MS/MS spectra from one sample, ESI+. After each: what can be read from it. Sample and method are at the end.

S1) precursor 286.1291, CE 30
168.0296|100 C7H6NO4+ / 196.0606|52 C9H10NO4+ (C4H10O2 lost) / 150.0192|15 C7H4NO3+ /
58.0658|9 C3H8N+ / 177.7974|7 / 169.0349|7 /
258.7581|7
Call: Likely formula C13H19NO6 ([M+H]+, ion C13H20NO6+). Elutes at 4.6 min.

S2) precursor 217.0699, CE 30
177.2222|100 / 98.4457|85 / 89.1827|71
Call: The ion is C8H10N4NaO2+. Another ion of the same compound would help confirm this. The spectrum may be mixed. Elutes at 4.7 min.

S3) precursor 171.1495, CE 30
46.0653|100 C2H8N+ / 171.1497|99 C9H19N2O+ (precursor) / 89.0711|98 C3H9N2O+ (C6H10 lost) /
72.0446|68 C3H6NO+ (C6H13N lost) / 148.9772|34 / 83.0858|20 C6H11+ from *C1CCCCC1 /
130.9669|16 / 55.0543|7 C4H7+ / 125.9613|7 /
109.1014|5 C8H13+ (CH6N2O lost) / 113.9640|3 / 69.0702|3 /
107.9507|3 / 89.9402|3 / 154.9914|3 /
77.0399|3 / 57.0700|3 / 147.9462|2 /
98.0605|2 / 67.0545|2
Call: Likely 3-Cyclohexyl-1,1-dimethylurea, CN(C)C(=O)NC1CCCCC1 (C9H18N2O, [M+H]+). Likely class: Organic carbonic acids and derivatives. Elutes at 4.7 min.
Structure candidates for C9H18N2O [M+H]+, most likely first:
3-Cyclohexyl-1,1-dimethylurea, CN(C)C(=O)NC1CCCCC1 0.89
something else 0.11

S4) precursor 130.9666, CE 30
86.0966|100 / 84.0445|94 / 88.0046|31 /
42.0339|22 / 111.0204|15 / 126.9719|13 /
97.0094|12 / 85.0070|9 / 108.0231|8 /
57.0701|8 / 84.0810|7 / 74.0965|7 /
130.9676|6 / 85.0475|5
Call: Not annotated. The spectrum may be mixed. Elutes at 4.6 min.

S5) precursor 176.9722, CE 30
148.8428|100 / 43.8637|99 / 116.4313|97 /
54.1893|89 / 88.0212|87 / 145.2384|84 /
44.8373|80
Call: Likely inorganic or metal-containing ion. This scan alone may not settle the call. Elutes at 4.6 min.

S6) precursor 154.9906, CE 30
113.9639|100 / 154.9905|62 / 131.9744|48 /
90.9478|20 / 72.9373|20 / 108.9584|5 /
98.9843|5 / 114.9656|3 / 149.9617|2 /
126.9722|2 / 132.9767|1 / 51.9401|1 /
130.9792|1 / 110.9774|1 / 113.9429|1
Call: Likely inorganic or metal-containing ion. Elutes at 4.6 min.

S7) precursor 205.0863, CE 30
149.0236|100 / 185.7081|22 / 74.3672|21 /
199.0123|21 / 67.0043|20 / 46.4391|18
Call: The ion is C12H13O3+. Some main peaks are unassigned, so the spectrum may be mixed. Elutes at 4.7 min.

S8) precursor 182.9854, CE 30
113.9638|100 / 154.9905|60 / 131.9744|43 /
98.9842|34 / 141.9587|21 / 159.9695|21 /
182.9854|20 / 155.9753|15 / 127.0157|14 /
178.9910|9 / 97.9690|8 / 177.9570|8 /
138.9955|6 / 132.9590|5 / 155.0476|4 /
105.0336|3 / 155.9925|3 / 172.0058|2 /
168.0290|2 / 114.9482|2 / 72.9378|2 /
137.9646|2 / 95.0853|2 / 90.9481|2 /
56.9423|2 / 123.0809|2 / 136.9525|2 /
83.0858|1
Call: Likely inorganic or metal-containing ion. Elutes at 4.7 min.

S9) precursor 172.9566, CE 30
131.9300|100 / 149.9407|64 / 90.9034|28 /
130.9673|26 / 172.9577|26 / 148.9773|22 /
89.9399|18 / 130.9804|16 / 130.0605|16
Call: Likely inorganic or metal-containing ion. The spectrum may be mixed. Elutes at 4.7 min.

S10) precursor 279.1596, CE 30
149.0237|100 C8H5O3+ / 208.6673|11 / 64.7134|11 /
62.0077|11 / 60.1691|11
Call: The ion is C16H23O4+. Likely class: Benzene and substituted derivatives. This scan alone may not settle the call. Elutes at 4.6 min.
Structure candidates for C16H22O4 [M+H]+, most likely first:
Dibutyl phthalate, CCCCOC(=O)c1ccccc1C(=O)OCCCC 0.31
Octyl hydrogen phthalate, CCCCCCCCOC(=O)c1ccccc1C(=O)O 0.03
Diisobutyl phthalate, CC(C)COC(=O)c1ccccc1C(=O)OCC(C)C 0.03
something else 0.63

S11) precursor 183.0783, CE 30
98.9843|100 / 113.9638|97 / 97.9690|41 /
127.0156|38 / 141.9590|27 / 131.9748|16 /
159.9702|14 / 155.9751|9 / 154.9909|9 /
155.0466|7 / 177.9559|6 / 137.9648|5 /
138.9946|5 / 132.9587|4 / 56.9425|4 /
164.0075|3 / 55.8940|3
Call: Ion formula probably C6H16O4P+. This scan alone may not settle the call. Some main peaks are unassigned, so the spectrum may be mixed. The spectrum may be mixed. Elutes at 4.6 min.

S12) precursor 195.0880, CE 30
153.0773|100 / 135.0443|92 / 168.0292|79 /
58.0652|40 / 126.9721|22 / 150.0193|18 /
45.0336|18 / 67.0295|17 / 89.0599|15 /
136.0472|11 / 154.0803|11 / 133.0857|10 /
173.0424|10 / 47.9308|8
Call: Ion formula probably C8H11N4O2+. Elutes at 4.7 min.

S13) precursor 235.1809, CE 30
86.0966|100 C5H12N+ / 108.2333|6 / 73.1874|6 /
55.0810|6 / 94.5951|5
Call: Likely formula C14H22N2O ([M+H]+, ion C14H23N2O+). This scan alone may not settle the call. Elutes at 4.6 min.

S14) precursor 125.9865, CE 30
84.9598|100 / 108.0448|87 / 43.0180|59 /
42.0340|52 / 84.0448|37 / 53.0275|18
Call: Likely inorganic or metal-containing ion. Elutes at 4.6 min.

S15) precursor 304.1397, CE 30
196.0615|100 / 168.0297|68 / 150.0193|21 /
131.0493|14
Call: The ion is C13H22NO7+. Another ion of the same compound would help confirm this. Some main peaks are unassigned, so the spectrum may be mixed. Elutes at 4.6 min.

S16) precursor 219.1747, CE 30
219.1747|100 C15H23O+ (precursor) / 203.1431|17 C14H19O+ (CH4 lost) / 72.0065|3
Call: The ion is C15H23O+. This scan alone may not settle the call. Elutes at 4.7 min.

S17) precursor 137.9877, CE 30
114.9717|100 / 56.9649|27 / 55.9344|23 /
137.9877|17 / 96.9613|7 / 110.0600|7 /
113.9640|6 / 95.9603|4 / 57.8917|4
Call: Likely inorganic or metal-containing ion. Elutes at 4.7 min.

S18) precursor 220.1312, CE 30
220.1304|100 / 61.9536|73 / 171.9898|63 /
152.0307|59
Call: The ion is C11H19NNaO2+. Another ion of the same compound would help confirm this. Some main peaks are unassigned, so the spectrum may be mixed. Elutes at 4.6 min.

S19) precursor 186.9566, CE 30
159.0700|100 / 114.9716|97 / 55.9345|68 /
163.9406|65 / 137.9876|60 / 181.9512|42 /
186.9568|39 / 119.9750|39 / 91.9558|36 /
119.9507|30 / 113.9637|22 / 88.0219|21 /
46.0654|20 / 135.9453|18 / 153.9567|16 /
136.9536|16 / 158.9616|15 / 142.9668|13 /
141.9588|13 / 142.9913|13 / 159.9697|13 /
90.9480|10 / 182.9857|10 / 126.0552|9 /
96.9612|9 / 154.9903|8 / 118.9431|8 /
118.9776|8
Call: Likely inorganic or metal-containing ion. Elutes at 4.7 min.

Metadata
Sample origin: Thermus thermophilus
Mass spectrometer: Thermo Orbitrap Exploris 120
Study design: Psychrophilic and thermophilic bacterial isolates from raw cow milk were re-inoculated into sterilized milk to profile their metabolites. The study asks how the two groups differ in metabolic signatures relevant to milk spoilage and safety. Each isolate has one run per ion mode.
Method: positive ion mode
Material: sterilized milk culture
Group: thermophile
Treatment: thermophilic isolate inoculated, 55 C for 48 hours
Strain: isolate AR1
Title: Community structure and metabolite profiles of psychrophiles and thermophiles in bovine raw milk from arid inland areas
